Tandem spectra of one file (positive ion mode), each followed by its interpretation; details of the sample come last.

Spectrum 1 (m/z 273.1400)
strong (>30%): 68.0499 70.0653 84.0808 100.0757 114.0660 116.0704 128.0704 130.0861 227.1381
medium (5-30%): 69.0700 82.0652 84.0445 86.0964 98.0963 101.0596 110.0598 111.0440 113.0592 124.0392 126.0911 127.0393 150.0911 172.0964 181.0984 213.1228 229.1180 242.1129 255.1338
Small ions: 130.0861 C6H12NO2+, 116.0704 C5H10NO2+, 101.0596 C5H9O2+, 98.0963 C6H12N+, 84.0808 C5H10N+, 84.0445 C4H6NO+, 82.0652 C5H8N+, 70.0653 C4H8N+, 69.0700 C5H9+, 68.0499 C4H6N+. Commonly read as 84.0808 (lysine or pipecolate immonium), 84.0445 (glutamate or glutamine fragment), 70.0653 (proline immonium), though other structures fit. RT 29 s.

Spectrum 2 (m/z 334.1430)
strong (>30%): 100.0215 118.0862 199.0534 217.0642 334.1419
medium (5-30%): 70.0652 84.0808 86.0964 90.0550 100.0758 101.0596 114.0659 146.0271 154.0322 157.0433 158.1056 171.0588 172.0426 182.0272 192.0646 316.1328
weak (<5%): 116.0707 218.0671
Ranked ion formulas (unconfirmed): C13H24N3O5S+ (score 0.27, explains 97%). Neutral losses: H2O to 316.1328. Small ions: 118.0862 C5H12NO2+, 114.0659 C4H8N3O+, 101.0596 C5H9O2+, 100.0758 C5H10NO+, 90.0550 C3H8NO2+, 86.0964 C5H12N+, 84.0808 C5H10N+, 70.0652 C4H8N+. RT 29 s.

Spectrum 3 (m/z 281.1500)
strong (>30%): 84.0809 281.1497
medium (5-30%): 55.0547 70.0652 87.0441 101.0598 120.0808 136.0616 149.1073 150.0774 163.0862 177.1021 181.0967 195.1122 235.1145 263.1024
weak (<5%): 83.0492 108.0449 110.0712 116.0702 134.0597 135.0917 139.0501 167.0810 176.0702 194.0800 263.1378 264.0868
Tentative composition C14H21N2O4+. A better scan would help confirm this. (p = 0.85). RT 30 s.
Annotated peaks: 281.1497 = C14H21N2O4+ precursor; 263.1378 = C14H19N2O3+ (H2O lost); 195.1122 = C10H15N2O2+ (C4H6O2 lost); 181.0967 = C9H13N2O2+; 177.1021 = C10H13N2O+; 176.0702 = C10H10NO2+; 167.0810 = C8H11N2O2+; 163.0862 = C9H11N2O+; 149.1073 = C9H13N2+; 139.0501 = C6H7N2O2+; 135.0917 = C8H11N2+; 134.0597 = C8H8NO+; 120.0808 = C8H10N+; 116.0702 = C5H10NO2+; 108.0449 = C6H6NO+; 101.0598 = C5H9O2+; 87.0441 = C4H7O2+; 84.0809 = C5H10N+; 83.0492 = C5H7O+; 70.0652 = C4H8N+; 55.0547 = C4H7+
Possible structures (probability): C[N+](C)(C)CC(=O)NC(Cc1ccc(O)cc1)C(=O)O as [M]+: 0.30; Val-Tyr, CC(C)C(N)C(=O)NC(Cc1ccc(O)cc1)C(=O)O as [M+H]+: 0.08; none of these: 0.62

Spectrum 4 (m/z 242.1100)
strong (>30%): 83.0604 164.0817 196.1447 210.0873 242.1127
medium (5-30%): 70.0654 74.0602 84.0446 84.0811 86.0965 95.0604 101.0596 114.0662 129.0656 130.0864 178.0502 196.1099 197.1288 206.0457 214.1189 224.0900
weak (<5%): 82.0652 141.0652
Small ions: 130.0864 C6H12NO2+, 129.0656 C5H9N2O2+, 114.0662 C4H8N3O+, 101.0596 C5H9O2+, 86.0965 C5H12N+, 84.0811 C5H10N+, 84.0446 C4H6NO+, 83.0604 C4H7N2+, 74.0602 C3H8NO+, 70.0654 C4H8N+. Commonly read as 86.0965 (leucine or isoleucine immonium), though other structures fit. RT 30 s.

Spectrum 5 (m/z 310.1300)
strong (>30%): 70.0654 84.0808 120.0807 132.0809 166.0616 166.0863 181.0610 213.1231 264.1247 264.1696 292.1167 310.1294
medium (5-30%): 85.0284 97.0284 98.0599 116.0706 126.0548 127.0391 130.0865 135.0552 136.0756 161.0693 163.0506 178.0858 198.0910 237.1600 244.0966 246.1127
Neutral losses: CH2O2 to 264.1247. Small ions: 136.0756 C8H10NO+, 132.0809 C9H10N+, 130.0865 C6H12NO2+, 127.0391 C6H7O3+, 126.0548 C6H8NO2+, 120.0807 C8H10N+, 116.0706 C5H10NO2+, 98.0599 C5H8NO+, 97.0284 C5H5O2+, 85.0284 C4H5O2+, 84.0808 C5H10N+, 70.0654 C4H8N+. Commonly read as 136.0756 (tyrosine immonium), 120.0807 (phenylalanine immonium), 84.0808 (lysine or pipecolate immonium), though other structures fit. RT 30 s.

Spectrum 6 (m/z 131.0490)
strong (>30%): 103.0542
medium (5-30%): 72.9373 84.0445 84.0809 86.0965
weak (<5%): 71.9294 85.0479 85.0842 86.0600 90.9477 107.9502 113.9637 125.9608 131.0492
Neutral losses: CO to 103.0542. Small ions: 103.0542 C8H7+, 84.0809 C5H10N+. Commonly read as 84.0809 (lysine or pipecolate immonium), though other structures fit. RT 31 s.

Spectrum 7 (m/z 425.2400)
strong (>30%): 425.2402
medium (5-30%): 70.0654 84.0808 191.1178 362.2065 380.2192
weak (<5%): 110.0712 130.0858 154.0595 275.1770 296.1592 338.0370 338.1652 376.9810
C20H33N4O6+; most likely C20H32N4O6 as [M+H]+. No structure assigned. (p = 0.71). RT 32 s.
Annotated peaks: 425.2402 = C20H33N4O6+ precursor; 380.2192 = C19H30N3O5+ (CH3NO lost); 362.2065 = C19H28N3O4+ (CH5NO2 lost); 296.1592 = C14H22N3O4+; 191.1178 = C11H15N2O+; 130.0858 = C6H12NO2+; 110.0712 = C5H8N3+; 84.0808 = C5H10N+; 70.0654 = C4H8N+

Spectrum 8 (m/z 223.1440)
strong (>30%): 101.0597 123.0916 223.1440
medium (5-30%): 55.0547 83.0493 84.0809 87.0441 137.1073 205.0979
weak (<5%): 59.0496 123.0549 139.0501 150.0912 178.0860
Tentative composition C12H19N2O2+. A better scan would help confirm this. (p = 0.81). RT 32 s.
Annotated peaks: 223.1440 = C12H19N2O2+ precursor; 178.0860 = C10H12NO2+ (C2H7N lost); 150.0912 = C9H12NO+ (C3H7NO lost); 139.0501 = C6H7N2O2+ (C6H12 lost); 137.1073 = C8H13N2+ (C4H6O2 lost); 123.0916 = C7H11N2+; 123.0549 = C6H7N2O+; 101.0597 = C5H9O2+; 87.0441 = C4H7O2+; 84.0809 = C5H10N+; 83.0493 = C5H7O+; 55.0547 = C4H7+

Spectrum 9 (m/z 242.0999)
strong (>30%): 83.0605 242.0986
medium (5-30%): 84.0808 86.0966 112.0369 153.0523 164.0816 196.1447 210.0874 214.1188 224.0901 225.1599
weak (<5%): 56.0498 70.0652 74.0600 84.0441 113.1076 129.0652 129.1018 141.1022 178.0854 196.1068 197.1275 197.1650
The ion is C9H17NNaO5+. RT 33 s.

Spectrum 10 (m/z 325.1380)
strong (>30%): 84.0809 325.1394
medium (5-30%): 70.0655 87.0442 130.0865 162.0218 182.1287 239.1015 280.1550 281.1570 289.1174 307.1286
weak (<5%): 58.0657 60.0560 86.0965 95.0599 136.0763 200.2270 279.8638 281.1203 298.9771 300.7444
Tentative composition C15H21N2O6+. A better scan would help confirm this. (p = 0.69). RT 33 s.
Annotated peaks: 325.1394 = C15H21N2O6+ precursor; 307.1286 = C15H19N2O5+ (H2O lost); 289.1174 = C15H17N2O4+ (2 H2O lost); 239.1015 = C11H15N2O4+ (C4H6O2 lost); 136.0763 = C8H10NO+; 130.0865 = C6H12NO2+; 95.0599 = C5H7N2+; 87.0442 = C4H7O2+; 86.0965 = C5H12N+; 84.0809 = C5H10N+; 70.0655 = C4H8N+; 58.0657 = C3H8N+

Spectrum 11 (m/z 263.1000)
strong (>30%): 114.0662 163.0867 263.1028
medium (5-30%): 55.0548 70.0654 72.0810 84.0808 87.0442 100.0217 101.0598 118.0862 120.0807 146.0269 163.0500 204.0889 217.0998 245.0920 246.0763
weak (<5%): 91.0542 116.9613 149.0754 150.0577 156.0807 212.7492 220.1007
Small ions: 120.0807 C8H10N+, 118.0862 C5H12NO2+, 114.0662 C4H8N3O+, 101.0598 C5H9O2+, 87.0442 C4H7O2+, 84.0808 C5H10N+, 72.0810 C4H10N+, 70.0654 C4H8N+, 55.0548 C4H7+. Commonly read as 84.0808 (lysine or pipecolate immonium), though other structures fit. RT 34 s.

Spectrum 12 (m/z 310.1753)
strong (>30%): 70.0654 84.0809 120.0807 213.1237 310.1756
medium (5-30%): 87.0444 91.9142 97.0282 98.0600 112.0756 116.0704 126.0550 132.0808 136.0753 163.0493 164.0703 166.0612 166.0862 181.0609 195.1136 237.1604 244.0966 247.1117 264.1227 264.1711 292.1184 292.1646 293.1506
Tentatively Pro-Pro-Pro, O=C(O)C1CCCN1C(=O)C1CCCN1C(=O)C1CCCN1 or a related isomer (C15H23N3O4, [M+H]+). (p = 0.57). RT 35 s.
Annotated peaks: 310.1756 = C15H24N3O4+ precursor; 293.1506 = C15H21N2O4+ (NH3 lost); 292.1646 = C15H22N3O3+ (H2O lost); 264.1711 = C14H22N3O2+ (CH2O2 lost); 264.1227 = C14H18NO4+ (CH6N2 lost); 237.1604 = C13H21N2O2+ (C2H3NO2 lost); 213.1237 = C10H17N2O3+ (C5H7NO lost); 195.1136 = C10H15N2O2+; 181.0609 = C8H9N2O3+; 166.0862 = C9H12NO2+; 166.0612 = C7H8N3O2+; 164.0703 = C9H10NO2+; 163.0493 = C8H7N2O2+; 136.0753 = C8H10NO+; 132.0808 = C9H10N+; 126.0550 = C6H8NO2+; 120.0807 = C8H10N+; 116.0704 = C5H10NO2+; 112.0756 = C6H10NO+; 98.0600 = C5H8NO+; 97.0282 = C5H5O2+; 87.0444 = C4H7O2+; 84.0809 = C5H10N+; 70.0654 = C4H8N+
Possible structures for C15H23N3O4 [M+H]+ (probability): Pro-Pro-Pro, O=C(O)C1CCCN1C(=O)C1CCCN1C(=O)C1CCCN1: 0.57; none of these: 0.43

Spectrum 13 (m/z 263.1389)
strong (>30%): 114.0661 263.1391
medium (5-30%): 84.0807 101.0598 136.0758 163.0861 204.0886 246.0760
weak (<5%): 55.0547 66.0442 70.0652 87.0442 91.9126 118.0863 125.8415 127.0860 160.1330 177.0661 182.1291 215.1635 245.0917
Tentative composition C14H19N2O3+. This ion alone may not settle the call. RT 35 s.

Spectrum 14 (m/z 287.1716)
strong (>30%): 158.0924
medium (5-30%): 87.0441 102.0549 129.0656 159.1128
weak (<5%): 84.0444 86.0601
Ranked ion formulas (unconfirmed): C12H23N4O4+ (score 0.17, explains 97%). Small ions: 159.1128 C7H15N2O2+, 158.0924 C6H12N3O2+, 129.0656 C5H9N2O2+, 102.0549 C4H8NO2+, 87.0441 C4H7O2+. RT 35 s.

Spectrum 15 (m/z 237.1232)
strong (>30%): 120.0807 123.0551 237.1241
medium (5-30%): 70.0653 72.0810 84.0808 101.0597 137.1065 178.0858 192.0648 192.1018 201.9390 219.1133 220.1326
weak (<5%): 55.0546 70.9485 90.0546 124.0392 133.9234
C12H17N2O3+; most likely C12H16N2O3 as [M+H]+. No structure assigned. (p = 0.75). RT 36 s.
Annotated peaks: 237.1241 = C12H17N2O3+ precursor; 219.1133 = C12H15N2O2+ (H2O lost); 192.1018 = C11H14NO2+ (CH3NO lost); 192.0648 = C10H10NO3+ (C2H7N lost); 178.0858 = C10H12NO2+ (C2H5NO lost); 137.1065 = C8H13N2+; 124.0392 = C6H6NO2+; 123.0551 = C6H7N2O+; 120.0807 = C8H10N+; 101.0597 = C5H9O2+; 90.0546 = C3H8NO2+; 84.0808 = C5H10N+; 72.0810 = C4H10N+; 70.0653 = C4H8N+; 55.0546 = C4H7+

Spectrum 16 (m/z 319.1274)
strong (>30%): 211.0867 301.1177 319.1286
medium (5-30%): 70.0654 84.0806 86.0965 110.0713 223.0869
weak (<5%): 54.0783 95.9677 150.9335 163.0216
C16H19N2O5+; most likely C16H18N2O5 as [M+H]+. No structure assigned. (p = 0.79). RT 38 s.
Annotated peaks: 319.1286 = C16H19N2O5+ precursor; 301.1177 = C16H17N2O4+ (H2O lost); 223.0869 = C14H11N2O+ (C2H8O4 lost); 211.0867 = C13H11N2O+; 86.0965 = C5H12N+; 84.0806 = C5H10N+; 70.0654 = C4H8N+
Possible structures for C16H18N2O5 [M+H]+ (probability): 1-(9H-pyrido[3,4-b]indol-1-yl)pentane-1,2,3,4,5-pentol, OCC(O)C(O)C(O)C(O)c1nccc2c1[nH]c1ccccc12 (in silico): 0.11; OCc1cc2c([nH]c3ccccc32)c(C(O)C(O)C(O)CO)n1: 0.06; 1-(1H-perimidin-2-yl)pentane-1,2,3,4,5-pentol, OCC(O)C(O)C(O)C(O)C1=Nc2cccc3cccc(c23)N1: 0.04; none of these: 0.79

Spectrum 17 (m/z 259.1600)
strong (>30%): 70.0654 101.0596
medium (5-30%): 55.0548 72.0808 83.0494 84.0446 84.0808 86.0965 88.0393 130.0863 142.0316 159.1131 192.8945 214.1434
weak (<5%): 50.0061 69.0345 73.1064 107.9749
Small ions: 86.0965 C5H12N+, 84.0808 C5H10N+, 84.0446 C4H6NO+, 72.0808 C4H10N+, 70.0654 C4H8N+, 55.0548 C4H7+. Commonly read as 84.0808 (lysine or pipecolate immonium), 70.0654 (proline immonium), though other structures fit. RT 39 s.

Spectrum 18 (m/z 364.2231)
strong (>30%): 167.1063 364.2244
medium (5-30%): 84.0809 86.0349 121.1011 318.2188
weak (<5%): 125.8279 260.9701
Tentative composition C19H30N3O4+. (p = 0.63). RT 39 s.
Annotated peaks: 364.2244 = C19H30N3O4+ precursor; 167.1063 = C10H15O2+; 121.1011 = C9H13+; 84.0809 = C5H10N+

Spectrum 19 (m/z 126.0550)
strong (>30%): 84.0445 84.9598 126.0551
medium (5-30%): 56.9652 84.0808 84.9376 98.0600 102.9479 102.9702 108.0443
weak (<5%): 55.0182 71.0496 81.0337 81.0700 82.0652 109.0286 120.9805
The ion is C6H8NO2+. A better scan would help confirm this. RT 39 s.

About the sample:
Sample origin: Mus musculus
Instrument: Q Exactive
Setting: normal light:dark cycle
Latitude and longitude as deposited: 40.10 N, 107.25 W
Time: day 48
Treatment: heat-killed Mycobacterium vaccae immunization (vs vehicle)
Strain: C57BL/6N
Social defeat: SHC
Material: feces
Method: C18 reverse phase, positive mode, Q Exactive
Title: ONR Primary - Stool
Keywords: GNPS, stool, sleep, metabolomics
